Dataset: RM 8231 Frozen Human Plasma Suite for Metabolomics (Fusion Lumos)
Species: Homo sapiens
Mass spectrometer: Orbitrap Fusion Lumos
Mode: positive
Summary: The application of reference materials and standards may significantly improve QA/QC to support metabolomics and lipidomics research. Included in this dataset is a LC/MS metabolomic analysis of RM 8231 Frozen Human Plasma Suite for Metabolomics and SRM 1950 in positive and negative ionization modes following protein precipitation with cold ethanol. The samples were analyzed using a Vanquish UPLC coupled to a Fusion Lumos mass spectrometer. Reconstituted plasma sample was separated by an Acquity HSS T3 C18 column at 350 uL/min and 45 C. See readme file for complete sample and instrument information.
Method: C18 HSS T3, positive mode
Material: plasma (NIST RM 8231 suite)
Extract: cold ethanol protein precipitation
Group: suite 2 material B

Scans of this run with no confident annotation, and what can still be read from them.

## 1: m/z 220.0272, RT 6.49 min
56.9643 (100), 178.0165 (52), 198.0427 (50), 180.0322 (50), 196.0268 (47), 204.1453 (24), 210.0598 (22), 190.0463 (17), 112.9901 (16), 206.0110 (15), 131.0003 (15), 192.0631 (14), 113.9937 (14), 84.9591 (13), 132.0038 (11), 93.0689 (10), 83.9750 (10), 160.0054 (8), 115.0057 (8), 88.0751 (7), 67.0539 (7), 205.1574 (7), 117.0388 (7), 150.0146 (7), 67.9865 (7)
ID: Mass differences fit C2H2O to 178.0165. Low-mass fragments fit 67.0539 C5H7+.

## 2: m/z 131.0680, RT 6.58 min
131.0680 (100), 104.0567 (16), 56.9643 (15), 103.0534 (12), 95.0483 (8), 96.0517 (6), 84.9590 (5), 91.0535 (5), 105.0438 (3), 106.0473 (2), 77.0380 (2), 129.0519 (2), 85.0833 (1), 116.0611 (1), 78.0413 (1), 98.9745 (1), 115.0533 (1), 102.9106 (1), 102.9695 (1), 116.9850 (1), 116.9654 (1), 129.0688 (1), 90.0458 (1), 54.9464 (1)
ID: Mass differences fit HCN to 104.0567.

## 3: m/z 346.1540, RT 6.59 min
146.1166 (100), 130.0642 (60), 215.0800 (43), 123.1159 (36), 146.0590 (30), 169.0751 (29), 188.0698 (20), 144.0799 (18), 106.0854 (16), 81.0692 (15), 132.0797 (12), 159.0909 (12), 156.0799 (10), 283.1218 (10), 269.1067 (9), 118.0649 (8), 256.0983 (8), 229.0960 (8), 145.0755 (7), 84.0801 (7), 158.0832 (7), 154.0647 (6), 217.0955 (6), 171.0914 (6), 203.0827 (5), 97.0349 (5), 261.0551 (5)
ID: C21H20N3O2+; most likely C21H19N3O2 as [M+H]+. No structure assigned.
Possible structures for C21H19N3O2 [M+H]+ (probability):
0.48 O=C(O)C1Cc2c([nH]c3ccccc23)C(Cc2c[nH]c3ccccc23)N1
0.52 not listed
Peaks:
m/z 283.1218 C20H15N2+ (CH5NO2 lost)
m/z 229.0960 C13H13N2O2+ (C8H7N lost)
m/z 217.0955 C12H13N2O2+ (C9H7N lost)
m/z 215.0800 C12H11N2O2+ (C9H9N lost)
m/z 188.0698 C11H10NO2+ (C10H10N2 lost)
m/z 169.0751 C11H9N2+ (C10H11NO2 lost)
m/z 159.0909 C10H11N2+ (C11H9NO2 lost)
m/z 156.0799 C11H10N+ (C10H10N2O2 lost)
m/z 154.0647 C11H8N+ (C10H12N2O2 lost)
m/z 146.0590 C9H8NO+
m/z 145.0755 C9H9N2+
m/z 144.0799 C10H10N+
m/z 132.0797 C9H10N+
m/z 130.0642 C9H8N+
m/z 118.0649 C8H8N+
m/z 84.0801 C5H10N+
m/z 81.0692 C6H9+

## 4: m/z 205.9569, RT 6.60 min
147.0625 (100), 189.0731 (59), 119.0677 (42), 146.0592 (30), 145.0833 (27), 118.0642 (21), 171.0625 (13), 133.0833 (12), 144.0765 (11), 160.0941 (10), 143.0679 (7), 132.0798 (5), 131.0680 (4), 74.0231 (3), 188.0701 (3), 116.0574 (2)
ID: No annotation.

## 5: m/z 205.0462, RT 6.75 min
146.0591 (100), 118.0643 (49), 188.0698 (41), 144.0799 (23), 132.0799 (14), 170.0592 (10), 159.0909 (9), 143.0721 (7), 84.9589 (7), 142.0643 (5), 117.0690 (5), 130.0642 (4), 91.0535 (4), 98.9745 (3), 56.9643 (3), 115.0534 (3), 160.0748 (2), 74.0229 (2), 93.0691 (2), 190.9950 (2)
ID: Unknown.

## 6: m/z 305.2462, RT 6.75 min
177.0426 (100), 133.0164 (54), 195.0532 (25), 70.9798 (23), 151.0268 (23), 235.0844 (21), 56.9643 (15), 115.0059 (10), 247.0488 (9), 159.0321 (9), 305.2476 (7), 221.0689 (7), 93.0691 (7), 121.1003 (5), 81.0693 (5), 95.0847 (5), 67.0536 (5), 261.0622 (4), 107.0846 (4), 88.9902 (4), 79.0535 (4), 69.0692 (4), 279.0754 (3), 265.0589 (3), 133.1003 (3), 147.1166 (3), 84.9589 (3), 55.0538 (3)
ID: Tentative composition C20H33O2+. Some main peaks are unassigned, so the spectrum may be mixed.

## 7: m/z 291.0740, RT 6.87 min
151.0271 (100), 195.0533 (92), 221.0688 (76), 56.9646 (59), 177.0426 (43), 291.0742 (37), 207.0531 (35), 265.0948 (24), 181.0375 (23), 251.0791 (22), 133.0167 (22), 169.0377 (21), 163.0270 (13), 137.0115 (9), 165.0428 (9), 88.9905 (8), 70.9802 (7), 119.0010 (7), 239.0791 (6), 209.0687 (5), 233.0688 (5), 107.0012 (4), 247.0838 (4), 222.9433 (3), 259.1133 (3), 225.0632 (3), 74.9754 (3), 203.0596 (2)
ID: Likely calcium adduct ion: CaC10H19O7+.

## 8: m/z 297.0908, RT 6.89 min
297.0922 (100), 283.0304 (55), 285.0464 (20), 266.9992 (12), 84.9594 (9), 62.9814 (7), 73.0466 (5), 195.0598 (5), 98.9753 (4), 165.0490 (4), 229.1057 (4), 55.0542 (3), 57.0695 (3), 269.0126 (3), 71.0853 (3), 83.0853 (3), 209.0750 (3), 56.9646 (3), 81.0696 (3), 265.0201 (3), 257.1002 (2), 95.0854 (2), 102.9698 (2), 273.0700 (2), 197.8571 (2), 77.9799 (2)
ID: Low-mass fragments fit 83.0853 C6H11+, 81.0696 C6H9+, 71.0853 C5H11+, 57.0695 C4H9+, 55.0542 C4H7+.

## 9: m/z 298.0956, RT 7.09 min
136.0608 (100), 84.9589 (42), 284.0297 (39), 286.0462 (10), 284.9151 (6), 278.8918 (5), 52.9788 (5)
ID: C11H16N5O3S+; most likely C11H15N5O3S as [M+H]+. No structure assigned.
Possible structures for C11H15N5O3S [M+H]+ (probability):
0.30 5'-methylthioadenosine, CSCC1OC(n2cnc3c(N)ncnc32)C(O)C1O
0.70 not listed
Peaks:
m/z 136.0608 C5H6N5+ (C6H10O3S lost)

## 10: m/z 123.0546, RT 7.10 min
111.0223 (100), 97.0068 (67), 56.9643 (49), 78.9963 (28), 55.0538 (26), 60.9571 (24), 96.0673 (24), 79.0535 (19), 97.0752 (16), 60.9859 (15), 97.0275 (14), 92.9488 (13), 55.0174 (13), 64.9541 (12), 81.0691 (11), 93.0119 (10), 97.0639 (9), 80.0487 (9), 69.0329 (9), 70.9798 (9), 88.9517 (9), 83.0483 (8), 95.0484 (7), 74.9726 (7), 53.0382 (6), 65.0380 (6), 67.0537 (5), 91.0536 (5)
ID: Tentative composition C6H7N2O+. This scan alone may not settle the call. Some main peaks are unassigned, so the spectrum may be mixed.

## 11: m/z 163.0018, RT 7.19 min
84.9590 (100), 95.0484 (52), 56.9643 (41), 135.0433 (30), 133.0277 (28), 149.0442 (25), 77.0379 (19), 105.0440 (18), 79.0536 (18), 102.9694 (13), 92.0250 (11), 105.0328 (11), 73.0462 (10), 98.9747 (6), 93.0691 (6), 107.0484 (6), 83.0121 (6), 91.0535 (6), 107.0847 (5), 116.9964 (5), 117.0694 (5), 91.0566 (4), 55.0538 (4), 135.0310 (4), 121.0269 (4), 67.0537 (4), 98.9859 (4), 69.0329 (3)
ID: Likely calcium adduct ion: CaC2H7N2O4+.

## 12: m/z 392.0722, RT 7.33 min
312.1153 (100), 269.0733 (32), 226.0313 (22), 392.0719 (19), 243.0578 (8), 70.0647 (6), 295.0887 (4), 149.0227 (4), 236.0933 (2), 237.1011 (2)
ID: C17H18N3O4S2+; most likely C17H17N3O4S2 as [M+H]+. No structure assigned.

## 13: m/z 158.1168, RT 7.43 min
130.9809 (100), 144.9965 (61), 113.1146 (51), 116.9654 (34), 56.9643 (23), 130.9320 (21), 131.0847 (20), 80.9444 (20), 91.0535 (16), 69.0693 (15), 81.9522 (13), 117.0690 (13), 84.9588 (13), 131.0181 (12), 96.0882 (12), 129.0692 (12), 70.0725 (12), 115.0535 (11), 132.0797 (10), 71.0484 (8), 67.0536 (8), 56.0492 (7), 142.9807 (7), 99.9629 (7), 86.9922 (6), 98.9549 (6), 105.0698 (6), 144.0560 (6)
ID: Tentative composition C8H16NO2+. Some main peaks are unassigned, so the spectrum may be mixed.

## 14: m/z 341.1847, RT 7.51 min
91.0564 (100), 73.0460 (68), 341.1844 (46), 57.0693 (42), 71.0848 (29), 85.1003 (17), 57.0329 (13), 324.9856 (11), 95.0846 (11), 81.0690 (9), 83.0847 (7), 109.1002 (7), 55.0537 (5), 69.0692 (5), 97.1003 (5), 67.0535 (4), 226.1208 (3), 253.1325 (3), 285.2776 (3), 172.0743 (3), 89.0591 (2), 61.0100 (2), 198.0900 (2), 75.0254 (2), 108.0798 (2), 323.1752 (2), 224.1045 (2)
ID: Tentative composition C20H25N2O3+.

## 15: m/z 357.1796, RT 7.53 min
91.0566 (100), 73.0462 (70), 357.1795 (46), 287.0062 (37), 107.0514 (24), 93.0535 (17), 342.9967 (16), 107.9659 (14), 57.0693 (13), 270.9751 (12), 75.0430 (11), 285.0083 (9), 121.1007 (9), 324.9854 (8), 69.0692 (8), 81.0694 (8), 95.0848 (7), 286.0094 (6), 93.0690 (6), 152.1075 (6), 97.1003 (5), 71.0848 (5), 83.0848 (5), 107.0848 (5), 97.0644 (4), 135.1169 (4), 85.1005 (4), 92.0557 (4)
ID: Low-mass fragments fit 121.1007 C9H13+, 107.0848 C8H11+, 97.1003 C7H13+, 95.0848 C7H11+, 93.0690 C7H9+, 93.0535 C3H9O3+, 83.0848 C6H11+, 81.0694 C6H9+, 75.0430 C3H7O2+, 71.0848 C5H11+, 69.0692 C5H9+, 57.0693 C4H9+.
